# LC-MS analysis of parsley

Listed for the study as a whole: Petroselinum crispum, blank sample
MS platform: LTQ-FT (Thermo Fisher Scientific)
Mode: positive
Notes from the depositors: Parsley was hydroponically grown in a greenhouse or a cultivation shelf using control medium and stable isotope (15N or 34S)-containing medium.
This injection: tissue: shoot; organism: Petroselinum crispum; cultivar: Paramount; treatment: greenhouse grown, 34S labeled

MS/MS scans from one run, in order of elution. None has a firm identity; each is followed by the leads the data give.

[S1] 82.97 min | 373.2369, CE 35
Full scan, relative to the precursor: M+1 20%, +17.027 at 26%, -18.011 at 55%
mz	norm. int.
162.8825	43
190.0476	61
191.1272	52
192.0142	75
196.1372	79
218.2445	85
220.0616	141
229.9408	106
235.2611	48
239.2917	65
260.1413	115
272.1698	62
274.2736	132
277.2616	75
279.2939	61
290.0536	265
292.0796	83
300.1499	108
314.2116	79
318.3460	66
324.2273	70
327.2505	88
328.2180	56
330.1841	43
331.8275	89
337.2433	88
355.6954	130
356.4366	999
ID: Tentative composition C23H33O4+. A better scan would help confirm this. Some main peaks are unassigned, so the spectrum may be mixed.

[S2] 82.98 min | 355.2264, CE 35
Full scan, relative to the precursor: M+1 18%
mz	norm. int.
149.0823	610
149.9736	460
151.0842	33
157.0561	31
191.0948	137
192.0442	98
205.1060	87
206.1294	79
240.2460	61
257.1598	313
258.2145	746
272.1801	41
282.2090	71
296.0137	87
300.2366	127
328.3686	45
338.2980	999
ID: Composition C23H31O3+; not identified further. A better scan would help confirm this. Some main peaks are unassigned, so the spectrum may be mixed.

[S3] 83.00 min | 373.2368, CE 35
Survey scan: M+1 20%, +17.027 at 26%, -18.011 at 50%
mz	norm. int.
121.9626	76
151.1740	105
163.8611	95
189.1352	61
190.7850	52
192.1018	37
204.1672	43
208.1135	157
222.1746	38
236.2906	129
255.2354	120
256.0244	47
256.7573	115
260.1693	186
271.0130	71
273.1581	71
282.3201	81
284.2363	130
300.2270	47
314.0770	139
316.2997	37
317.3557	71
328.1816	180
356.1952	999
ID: Tentative composition C23H33O4+. A better scan would help confirm this. Some main peaks are unassigned, so the spectrum may be mixed.

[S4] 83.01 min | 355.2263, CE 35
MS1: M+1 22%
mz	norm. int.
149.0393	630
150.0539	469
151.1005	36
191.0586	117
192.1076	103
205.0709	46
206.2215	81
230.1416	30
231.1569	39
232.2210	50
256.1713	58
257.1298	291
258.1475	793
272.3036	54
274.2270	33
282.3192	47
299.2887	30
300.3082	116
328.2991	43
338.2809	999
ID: Composition C23H31O3+; not identified further. A better scan would help confirm this. Some main peaks are unassigned, so the spectrum may be mixed.

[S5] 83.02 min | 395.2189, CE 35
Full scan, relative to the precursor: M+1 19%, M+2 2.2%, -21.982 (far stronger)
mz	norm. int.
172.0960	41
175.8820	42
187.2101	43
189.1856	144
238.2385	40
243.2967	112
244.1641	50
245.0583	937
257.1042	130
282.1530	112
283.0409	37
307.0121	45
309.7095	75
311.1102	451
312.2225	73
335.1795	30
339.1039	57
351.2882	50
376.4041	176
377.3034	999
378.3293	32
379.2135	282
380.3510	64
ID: Tentative composition C23H32NaO4+. This ion alone may not settle the call. Some main peaks are unassigned, so the spectrum may be mixed.

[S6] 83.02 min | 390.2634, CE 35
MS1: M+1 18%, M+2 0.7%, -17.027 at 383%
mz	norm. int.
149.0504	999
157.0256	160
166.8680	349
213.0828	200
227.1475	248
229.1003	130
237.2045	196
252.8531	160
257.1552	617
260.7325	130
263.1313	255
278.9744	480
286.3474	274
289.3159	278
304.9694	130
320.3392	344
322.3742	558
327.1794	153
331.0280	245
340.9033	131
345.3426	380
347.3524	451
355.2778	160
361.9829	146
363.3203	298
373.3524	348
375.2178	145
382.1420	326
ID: Tentative composition C23H36NO4+. A better scan would help confirm this. Some main peaks are unassigned, so the spectrum may be mixed.

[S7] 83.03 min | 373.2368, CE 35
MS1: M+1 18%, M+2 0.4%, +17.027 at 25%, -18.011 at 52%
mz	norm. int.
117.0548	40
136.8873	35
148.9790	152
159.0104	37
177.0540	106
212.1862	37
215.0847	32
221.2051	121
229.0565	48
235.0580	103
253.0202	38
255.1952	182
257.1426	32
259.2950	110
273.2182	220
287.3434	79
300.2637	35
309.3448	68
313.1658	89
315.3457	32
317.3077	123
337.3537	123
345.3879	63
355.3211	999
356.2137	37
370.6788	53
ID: Tentative composition C23H33O4+. This ion alone may not settle the call. Some main peaks are unassigned, so the spectrum may be mixed.

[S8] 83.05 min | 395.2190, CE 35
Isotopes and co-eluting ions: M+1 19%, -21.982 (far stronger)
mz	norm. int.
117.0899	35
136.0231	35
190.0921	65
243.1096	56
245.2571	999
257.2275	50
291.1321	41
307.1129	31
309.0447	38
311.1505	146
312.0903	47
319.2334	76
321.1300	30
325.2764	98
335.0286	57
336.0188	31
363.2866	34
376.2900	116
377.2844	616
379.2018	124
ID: Composition C23H32NaO4+; not identified further. This ion alone may not settle the call. Some main peaks are unassigned, so the spectrum may be mixed.

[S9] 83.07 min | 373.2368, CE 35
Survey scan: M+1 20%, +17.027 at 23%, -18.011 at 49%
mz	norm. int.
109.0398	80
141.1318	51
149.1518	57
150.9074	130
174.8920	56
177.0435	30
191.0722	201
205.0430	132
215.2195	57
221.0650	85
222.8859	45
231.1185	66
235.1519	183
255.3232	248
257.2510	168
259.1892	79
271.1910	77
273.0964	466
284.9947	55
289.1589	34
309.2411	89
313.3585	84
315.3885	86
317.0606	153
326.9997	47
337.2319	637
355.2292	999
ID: Tentative composition C23H33O4+. Some main peaks are unassigned, so the spectrum may be mixed.

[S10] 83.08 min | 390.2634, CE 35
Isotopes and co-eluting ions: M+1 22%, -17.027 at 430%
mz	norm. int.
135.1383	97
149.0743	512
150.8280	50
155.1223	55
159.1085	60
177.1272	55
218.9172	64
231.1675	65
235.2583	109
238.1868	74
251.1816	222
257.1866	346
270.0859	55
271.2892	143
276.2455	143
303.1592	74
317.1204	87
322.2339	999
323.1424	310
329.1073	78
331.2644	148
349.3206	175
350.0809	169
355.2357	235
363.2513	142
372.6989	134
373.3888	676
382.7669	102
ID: Composition C23H36NO4+; not identified further. This ion alone may not settle the call. Some main peaks are unassigned, so the spectrum may be mixed.

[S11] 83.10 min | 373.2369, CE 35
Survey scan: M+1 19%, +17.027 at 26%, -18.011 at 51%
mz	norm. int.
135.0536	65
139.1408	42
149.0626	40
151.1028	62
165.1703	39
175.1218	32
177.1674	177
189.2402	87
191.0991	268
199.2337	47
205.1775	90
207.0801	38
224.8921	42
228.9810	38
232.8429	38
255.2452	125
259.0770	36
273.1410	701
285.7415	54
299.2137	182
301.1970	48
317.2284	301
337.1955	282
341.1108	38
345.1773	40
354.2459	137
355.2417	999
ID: Tentative composition C23H33O4+. This ion alone may not settle the call. Some main peaks are unassigned, so the spectrum may be mixed.

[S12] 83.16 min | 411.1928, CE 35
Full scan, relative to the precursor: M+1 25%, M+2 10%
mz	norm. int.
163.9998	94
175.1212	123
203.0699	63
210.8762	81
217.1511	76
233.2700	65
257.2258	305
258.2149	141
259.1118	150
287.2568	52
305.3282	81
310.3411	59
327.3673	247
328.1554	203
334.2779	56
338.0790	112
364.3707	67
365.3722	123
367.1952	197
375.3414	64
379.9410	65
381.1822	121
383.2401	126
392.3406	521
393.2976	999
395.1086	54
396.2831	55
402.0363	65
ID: Tentative composition C23H32KO4+. This ion alone may not settle the call. Some main peaks are unassigned, so the spectrum may be mixed.

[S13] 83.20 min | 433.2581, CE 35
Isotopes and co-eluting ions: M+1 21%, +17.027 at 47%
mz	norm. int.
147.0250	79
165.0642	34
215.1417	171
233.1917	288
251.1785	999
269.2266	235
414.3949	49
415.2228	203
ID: Tentative composition C25H37O6+.
Fragment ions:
  251.1785: C19H23+
  269.2266: C20H29+

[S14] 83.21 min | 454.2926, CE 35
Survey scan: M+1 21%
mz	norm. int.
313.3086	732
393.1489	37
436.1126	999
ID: Tentative composition C21H45NO7P+. Some main peaks are unassigned, so the spectrum may be mixed.

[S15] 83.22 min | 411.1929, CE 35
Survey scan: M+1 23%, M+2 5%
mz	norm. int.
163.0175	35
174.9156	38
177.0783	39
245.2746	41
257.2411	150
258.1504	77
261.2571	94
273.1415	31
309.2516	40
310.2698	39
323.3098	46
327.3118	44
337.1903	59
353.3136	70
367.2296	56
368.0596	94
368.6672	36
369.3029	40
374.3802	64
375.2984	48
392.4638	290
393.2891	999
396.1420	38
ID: Tentative composition C23H32KO4+. This ion alone may not settle the call. Some main peaks are unassigned, so the spectrum may be mixed.

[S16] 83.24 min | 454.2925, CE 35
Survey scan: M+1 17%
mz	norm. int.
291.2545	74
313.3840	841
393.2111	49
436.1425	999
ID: Composition C21H45NO7P+; not identified further. Some main peaks are unassigned, so the spectrum may be mixed.

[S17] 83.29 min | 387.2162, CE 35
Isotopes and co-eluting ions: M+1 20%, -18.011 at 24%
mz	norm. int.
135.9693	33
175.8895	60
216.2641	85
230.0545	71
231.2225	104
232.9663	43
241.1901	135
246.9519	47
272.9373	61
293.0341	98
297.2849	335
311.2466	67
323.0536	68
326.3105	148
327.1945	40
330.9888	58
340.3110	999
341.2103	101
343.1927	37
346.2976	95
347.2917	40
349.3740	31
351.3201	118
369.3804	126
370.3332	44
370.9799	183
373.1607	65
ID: Tentative composition C23H31O5+. Some main peaks are unassigned, so the spectrum may be mixed.

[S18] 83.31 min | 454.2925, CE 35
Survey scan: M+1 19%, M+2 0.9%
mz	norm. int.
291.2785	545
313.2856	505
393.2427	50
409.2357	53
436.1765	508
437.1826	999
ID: Tentative composition C21H45NO7P+. A better scan would help confirm this. Some main peaks are unassigned, so the spectrum may be mixed.

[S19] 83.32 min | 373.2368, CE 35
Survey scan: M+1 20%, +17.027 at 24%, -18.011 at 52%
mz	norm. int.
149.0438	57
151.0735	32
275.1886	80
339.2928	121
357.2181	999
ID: Tentative composition C23H33O4+. This ion alone may not settle the call. Some main peaks are unassigned, so the spectrum may be mixed.
